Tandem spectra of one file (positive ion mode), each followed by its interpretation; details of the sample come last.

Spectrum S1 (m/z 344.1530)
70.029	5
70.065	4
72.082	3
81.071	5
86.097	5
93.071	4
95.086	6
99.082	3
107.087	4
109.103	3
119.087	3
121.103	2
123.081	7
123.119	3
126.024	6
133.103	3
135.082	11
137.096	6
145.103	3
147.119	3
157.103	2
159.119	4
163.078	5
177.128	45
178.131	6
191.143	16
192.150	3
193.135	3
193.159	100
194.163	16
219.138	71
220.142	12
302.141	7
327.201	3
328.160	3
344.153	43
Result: Tentative composition C16H26NO5S+. (p = 0.77). tR 2.8 min.
Peak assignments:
344.153 = precursor
302.141 = C14H24NO4S+ (C2H2O lost)
219.138 = C14H19O2+
193.159 = C13H21O+
191.143 = C13H19O+
177.128 = C12H17O+
137.096 = C9H13O+
123.081 = C8H11O+
95.086 = C7H11+
86.097 = C5H12N+
81.071 = C6H9+
70.065 = C4H8N+
70.029 = C3H4NO+

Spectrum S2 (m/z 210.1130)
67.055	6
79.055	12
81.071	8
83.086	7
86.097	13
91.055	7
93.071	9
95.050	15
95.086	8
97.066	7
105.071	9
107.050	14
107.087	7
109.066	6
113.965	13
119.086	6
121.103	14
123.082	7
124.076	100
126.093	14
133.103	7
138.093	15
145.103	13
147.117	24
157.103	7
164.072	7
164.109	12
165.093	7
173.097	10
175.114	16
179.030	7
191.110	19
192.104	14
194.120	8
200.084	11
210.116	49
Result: The ion is C11H16NO3+. A better scan would help confirm this. tR 2.8 min.

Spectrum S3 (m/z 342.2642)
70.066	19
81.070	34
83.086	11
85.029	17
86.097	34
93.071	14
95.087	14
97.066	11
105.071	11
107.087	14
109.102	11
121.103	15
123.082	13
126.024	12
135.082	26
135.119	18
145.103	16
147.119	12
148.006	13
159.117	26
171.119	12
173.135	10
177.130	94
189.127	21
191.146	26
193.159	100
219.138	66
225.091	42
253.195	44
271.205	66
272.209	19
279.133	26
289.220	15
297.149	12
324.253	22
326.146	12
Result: Precursor loses H2O to 324.253. By mass alone: 97.066 C6H9O+, 95.087 C7H11+, 86.097 C5H12N+, 85.029 C4H5O2+, 83.086 C6H11+, 81.070 C6H9+, 70.066 C4H8N+. tR 2.9 min.

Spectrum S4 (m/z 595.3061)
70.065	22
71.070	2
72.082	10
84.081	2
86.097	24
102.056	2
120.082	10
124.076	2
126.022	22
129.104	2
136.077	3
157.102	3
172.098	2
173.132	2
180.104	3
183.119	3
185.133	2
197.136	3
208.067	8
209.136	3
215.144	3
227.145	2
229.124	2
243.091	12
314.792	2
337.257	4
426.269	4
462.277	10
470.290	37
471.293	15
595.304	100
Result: By mass alone: 172.098 C8H14NO3+, 102.056 C4H8NO2+, 86.097 C5H12N+, 84.081 C5H10N+, 72.082 C4H10N+, 70.065 C4H8N+. tR 2.8 min.

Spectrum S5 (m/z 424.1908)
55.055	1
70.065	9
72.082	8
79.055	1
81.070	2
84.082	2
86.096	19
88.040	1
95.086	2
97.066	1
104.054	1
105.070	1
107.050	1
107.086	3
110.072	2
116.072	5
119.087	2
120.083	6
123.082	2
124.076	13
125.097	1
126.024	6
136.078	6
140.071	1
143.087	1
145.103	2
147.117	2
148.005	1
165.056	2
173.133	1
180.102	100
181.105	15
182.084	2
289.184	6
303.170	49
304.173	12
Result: By mass alone: 124.076 C7H10NO+, 86.096 C5H12N+, 72.082 C4H10N+, 70.065 C4H8N+. tR 2.8 min.

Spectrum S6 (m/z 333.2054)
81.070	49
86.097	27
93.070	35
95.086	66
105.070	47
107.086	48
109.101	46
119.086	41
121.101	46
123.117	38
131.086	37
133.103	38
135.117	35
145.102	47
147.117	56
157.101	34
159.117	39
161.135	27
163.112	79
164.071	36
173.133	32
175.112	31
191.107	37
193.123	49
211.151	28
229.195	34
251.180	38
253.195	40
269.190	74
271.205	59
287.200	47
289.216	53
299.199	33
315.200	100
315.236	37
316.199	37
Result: Precursor loses CO2 to 289.216, CH2O2 to 287.200, CH2O2 + H2O to 269.190. By mass alone: 173.133 C13H17+, 159.117 C12H15+, 157.101 C12H13+, 147.117 C11H15+, 145.102 C11H13+, 135.117 C10H15+, 131.086 C10H11+, 123.117 C9H15+, 121.101 C9H13+, 119.086 C9H11+, 109.101 C8H13+, 107.086 C8H11+, 105.070 C8H9+, 95.086 C7H11+, 93.070 C7H9+, 86.097 C5H12N+, 81.070 C6H9+. tR 2.8 min.

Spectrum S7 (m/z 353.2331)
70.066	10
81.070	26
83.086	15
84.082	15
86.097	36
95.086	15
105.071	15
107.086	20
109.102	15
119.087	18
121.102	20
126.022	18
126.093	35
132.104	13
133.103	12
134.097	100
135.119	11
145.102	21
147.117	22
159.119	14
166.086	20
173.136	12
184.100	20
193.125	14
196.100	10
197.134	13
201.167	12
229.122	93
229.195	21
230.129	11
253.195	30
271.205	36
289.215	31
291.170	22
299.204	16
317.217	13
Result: Tentative formulas, best first: C21H29N4O+ (score 0.27, explains 74%). By mass alone: 147.117 C11H15+, 145.102 C11H13+, 134.097 C9H12N+, 121.102 C9H13+, 107.086 C8H11+, 95.086 C7H11+, 86.097 C5H12N+, 84.082 C5H10N+, 83.086 C6H11+, 81.070 C6H9+, 70.066 C4H8N+. tR 2.8 min.

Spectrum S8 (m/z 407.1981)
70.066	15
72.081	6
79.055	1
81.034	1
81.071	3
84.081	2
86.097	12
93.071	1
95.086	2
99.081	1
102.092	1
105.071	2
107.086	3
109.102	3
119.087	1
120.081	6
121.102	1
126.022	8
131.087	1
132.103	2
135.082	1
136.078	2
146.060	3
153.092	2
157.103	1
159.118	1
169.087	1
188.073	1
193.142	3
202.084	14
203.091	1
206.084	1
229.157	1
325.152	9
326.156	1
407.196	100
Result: By mass alone: 120.081 C8H10N+, 109.102 C8H13+, 107.086 C8H11+, 105.071 C8H9+, 102.092 C5H12NO+, 99.081 C6H11O+, 95.086 C7H11+, 86.097 C5H12N+, 84.081 C5H10N+, 81.071 C6H9+, 81.034 C5H5O+, 79.055 C6H7+, 72.081 C4H10N+, 70.066 C4H8N+. tR 2.8 min.

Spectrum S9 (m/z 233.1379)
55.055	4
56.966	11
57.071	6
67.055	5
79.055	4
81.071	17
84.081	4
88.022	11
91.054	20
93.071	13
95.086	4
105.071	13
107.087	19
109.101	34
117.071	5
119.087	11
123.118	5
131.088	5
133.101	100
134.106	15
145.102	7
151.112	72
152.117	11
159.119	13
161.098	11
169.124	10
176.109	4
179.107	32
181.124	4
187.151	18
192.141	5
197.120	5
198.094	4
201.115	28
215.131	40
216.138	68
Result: Tentatively 3-hydroxyundecanedioic acid, O=C(O)CCCCCCCC(O)CC(=O)O or a related isomer (C11H20O5, [M+H]+). (p = 0.51). tR 2.8 min.
Peak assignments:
179.107 = C11H15O2+ (3 H2O lost)
151.112 = C10H15O+ (CH6O4 lost)
133.101 = C10H13+
123.118 = C9H15+
109.101 = C8H13+
105.071 = C8H9+
93.071 = C7H9+
91.054 = C7H7+
81.071 = C6H9+
67.055 = C5H7+
57.071 = C4H9+
55.055 = C4H7+
Ranked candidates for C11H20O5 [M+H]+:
3-hydroxyundecanedioic acid, O=C(O)CCCCCCCC(O)CC(=O)O 0.35
not listed 0.65

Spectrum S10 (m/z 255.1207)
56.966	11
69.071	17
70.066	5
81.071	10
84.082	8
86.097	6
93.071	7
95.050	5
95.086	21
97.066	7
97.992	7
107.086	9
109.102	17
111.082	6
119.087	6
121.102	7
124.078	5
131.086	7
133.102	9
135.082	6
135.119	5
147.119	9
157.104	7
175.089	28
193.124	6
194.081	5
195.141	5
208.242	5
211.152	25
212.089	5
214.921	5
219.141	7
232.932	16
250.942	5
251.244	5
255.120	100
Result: By mass alone: 131.086 C10H11+, 97.066 C6H9O+, 95.086 C7H11+, 93.071 C7H9+, 86.097 C5H12N+, 84.082 C5H10N+, 81.071 C6H9+, 70.066 C4H8N+, 69.071 C5H9+. tR 2.8 min.

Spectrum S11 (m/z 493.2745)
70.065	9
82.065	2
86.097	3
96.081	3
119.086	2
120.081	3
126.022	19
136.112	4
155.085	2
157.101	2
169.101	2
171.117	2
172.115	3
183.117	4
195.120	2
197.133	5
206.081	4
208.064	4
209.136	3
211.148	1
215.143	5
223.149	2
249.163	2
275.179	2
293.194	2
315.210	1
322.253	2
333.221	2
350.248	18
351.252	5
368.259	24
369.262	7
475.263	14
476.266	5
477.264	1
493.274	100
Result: Tentative formulas, best first: C26H41N2O5S+ (score 0.36, explains 96%). Precursor loses H2O to 475.263. By mass alone: 171.117 C13H15+, 169.101 C13H13+, 157.101 C12H13+, 155.085 C12H11+, 136.112 C9H14N+, 120.081 C8H10N+, 119.086 C9H11+, 96.081 C6H10N+, 86.097 C5H12N+, 82.065 C5H8N+, 70.065 C4H8N+. tR 2.9 min.

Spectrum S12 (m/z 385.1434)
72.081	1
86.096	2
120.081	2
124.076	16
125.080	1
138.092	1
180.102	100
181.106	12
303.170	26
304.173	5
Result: Tentative formulas, best first: C17H25N2O6S+ (score 0.28, explains 89%). By mass alone: 124.076 C7H10NO+. tR 2.8 min.

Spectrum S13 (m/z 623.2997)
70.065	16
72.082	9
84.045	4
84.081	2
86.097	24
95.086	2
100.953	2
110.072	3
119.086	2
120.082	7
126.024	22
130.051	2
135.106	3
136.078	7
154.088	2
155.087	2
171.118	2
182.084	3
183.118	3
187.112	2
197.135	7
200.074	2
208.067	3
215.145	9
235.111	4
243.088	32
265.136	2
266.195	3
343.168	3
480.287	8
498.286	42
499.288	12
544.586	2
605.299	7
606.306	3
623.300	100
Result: By mass alone: 95.086 C7H11+, 86.097 C5H12N+, 84.081 C5H10N+, 84.045 C4H6NO+, 72.082 C4H10N+, 70.065 C4H8N+. tR 2.8 min.

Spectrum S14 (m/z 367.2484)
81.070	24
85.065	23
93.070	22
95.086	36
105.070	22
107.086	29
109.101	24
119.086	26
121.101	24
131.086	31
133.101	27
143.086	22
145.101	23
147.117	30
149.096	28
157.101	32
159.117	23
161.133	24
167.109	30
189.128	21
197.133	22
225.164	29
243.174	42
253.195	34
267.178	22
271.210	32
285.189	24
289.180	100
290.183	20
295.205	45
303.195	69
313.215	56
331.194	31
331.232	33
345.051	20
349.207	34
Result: Ion C21H35O5+, likely [M+H]+ of C21H34O5; structure open. A better scan would help confirm this. (p = 0.85). tR 2.8 min.
Peak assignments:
313.215 = C21H29O2+ (3 H2O lost)
303.195 = C19H27O3+ (C2H8O2 lost)
295.205 = C21H27O+ (H8O4 lost)
289.180 = C18H25O3+ (C3H10O2 lost)
253.195 = C19H25+
197.133 = C15H17+
189.128 = C13H17O+
161.133 = C12H17+
159.117 = C12H15+
157.101 = C12H13+
149.096 = C10H13O+
147.117 = C11H15+
145.101 = C11H13+
143.086 = C11H11+
133.101 = C10H13+
131.086 = C10H11+
121.101 = C9H13+
119.086 = C9H11+
109.101 = C8H13+
107.086 = C8H11+
105.070 = C8H9+
95.086 = C7H11+
93.070 = C7H9+
85.065 = C5H9O+
81.070 = C6H9+
Ranked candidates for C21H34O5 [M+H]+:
CC12CCC(O)CC1CCC1C2C(O)CC2(C)C1CCC2(O)C(=O)CO 0.29
not listed 0.71

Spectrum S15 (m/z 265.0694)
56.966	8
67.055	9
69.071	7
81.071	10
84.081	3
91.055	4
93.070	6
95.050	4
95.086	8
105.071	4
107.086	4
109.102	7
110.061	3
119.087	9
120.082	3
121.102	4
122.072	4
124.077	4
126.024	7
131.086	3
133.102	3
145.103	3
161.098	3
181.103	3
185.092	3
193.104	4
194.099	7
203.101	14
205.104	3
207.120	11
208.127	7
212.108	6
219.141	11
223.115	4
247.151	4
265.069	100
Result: The ion is C12H10N4NaO2+. This ion alone may not settle the call. tR 2.8 min.

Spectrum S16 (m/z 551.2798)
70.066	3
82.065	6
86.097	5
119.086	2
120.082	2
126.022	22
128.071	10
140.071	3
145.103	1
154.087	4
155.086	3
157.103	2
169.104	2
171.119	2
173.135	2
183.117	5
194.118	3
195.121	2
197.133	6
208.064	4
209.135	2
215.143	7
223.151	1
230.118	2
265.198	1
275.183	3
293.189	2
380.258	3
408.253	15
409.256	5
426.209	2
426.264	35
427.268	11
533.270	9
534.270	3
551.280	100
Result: Tentative formulas, best first: C28H43N2O7S+ (score 0.16, explains 97%). Precursor loses H2O to 533.270. By mass alone: 155.086 C12H11+, 154.087 C8H12NO2+, 128.071 C6H10NO2+, 119.086 C9H11+, 86.097 C5H12N+, 82.065 C5H8N+, 70.066 C4H8N+. tR 2.8 min.

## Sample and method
Species: Mus musculus
MS platform: Q-Exactive
Preparation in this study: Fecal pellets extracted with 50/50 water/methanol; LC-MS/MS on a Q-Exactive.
Sample metadata: dose: 4 weeks; latitude and longitude as deposited: 32.84 N, 117.26 W; genotype: LDLR knockout; cage: 11; setting: On counter; medium: high-fat diet; extract: 50/50 water/methanol; material: feces; treatment: room air control; time: collection 2
Title: Mouse Fecal Metabolites
Tags: Mouse, Fecal, Feces
